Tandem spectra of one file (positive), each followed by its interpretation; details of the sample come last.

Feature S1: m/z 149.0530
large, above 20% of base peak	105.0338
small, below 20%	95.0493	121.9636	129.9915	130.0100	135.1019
No confident match or formula. Observed at 748 s.

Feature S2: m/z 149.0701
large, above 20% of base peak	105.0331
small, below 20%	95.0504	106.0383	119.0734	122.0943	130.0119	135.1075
Tentative composition C8H9N2O+. This scan alone may not settle the call. Estimated probability 0.78. Observed at 743 s.
Assigned peaks: 105.0331 = C7H5O+

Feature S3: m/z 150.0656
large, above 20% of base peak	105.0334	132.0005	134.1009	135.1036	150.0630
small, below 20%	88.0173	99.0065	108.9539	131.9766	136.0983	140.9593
Tentative composition C7H8N3O+. This scan alone may not settle the call. Observed at 736 s.

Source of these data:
Organism or sample type: Homo sapiens
Mass spectrometer: maXis
This injection: material: feces
Project: Danone fermentation study
